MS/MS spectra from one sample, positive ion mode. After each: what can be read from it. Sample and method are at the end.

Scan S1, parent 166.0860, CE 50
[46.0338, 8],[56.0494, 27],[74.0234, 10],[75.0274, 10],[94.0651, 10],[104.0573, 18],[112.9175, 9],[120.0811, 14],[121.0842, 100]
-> Ion C9H12NO2+, likely [M+H]+ of C9H11NO2; structure open. Some main peaks are unassigned, so the spectrum may be mixed. It comes off at 576 s.

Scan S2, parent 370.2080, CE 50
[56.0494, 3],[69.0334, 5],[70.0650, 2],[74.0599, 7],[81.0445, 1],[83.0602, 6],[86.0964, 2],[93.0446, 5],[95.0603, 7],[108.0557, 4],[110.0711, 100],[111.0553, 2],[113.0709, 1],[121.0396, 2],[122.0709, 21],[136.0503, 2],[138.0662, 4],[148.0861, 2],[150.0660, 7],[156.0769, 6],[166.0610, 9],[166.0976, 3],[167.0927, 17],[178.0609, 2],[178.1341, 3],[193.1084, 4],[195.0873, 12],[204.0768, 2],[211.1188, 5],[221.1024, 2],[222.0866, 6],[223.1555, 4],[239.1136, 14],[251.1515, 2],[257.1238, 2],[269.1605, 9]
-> Tentatively CCC(C)C(NC(=O)C(Cc1cnc[nH]1)NC(=O)C(N)C(C)O)C(=O)O or a related isomer (C16H27N5O5, [M+H]+). Class: Polypeptides. (p = 0.51). It comes off at 576 s.
Annotated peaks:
  69.0334: C4H5O+
  74.0599: C3H8NO+
  83.0602: C4H7N2+
  93.0446: C5H5N2+
  95.0603: C5H7N2+
  110.0711: C5H8N3+
  122.0709: C6H8N3+
  150.0660: C7H8N3O+
  156.0769: C6H10N3O2+
  166.0610: C7H8N3O2+
  167.0927: C7H11N4O+
  195.0873: C8H11N4O2+
  211.1188: C9H15N4O2+
  222.0866: C10H12N3O3+
  239.1136: C10H15N4O3+
  269.1605: C12H21N4O3+

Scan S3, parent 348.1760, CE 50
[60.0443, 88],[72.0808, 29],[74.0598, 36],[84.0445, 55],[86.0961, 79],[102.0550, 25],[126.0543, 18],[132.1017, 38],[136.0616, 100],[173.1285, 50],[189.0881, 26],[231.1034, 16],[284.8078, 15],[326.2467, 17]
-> Ion C14H26N3O7+, likely [M+H]+ of C14H25N3O7; structure open. (p = 0.97). It comes off at 576 s.
Annotated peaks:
  60.0443: C2H6NO+
  72.0808: C4H10N+
  74.0598: C3H8NO+
  84.0445: C4H6NO+
  86.0961: C5H12N+
  102.0550: C4H8NO2+
  126.0543: C6H8NO2+
  132.1017: C6H14NO2+
  173.1285: C8H17N2O2+

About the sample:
Mass spectrometer: Thermo Orbitrap Exploris 240
Run type: pooled QC
Sample: material: Bacterial cells
Study: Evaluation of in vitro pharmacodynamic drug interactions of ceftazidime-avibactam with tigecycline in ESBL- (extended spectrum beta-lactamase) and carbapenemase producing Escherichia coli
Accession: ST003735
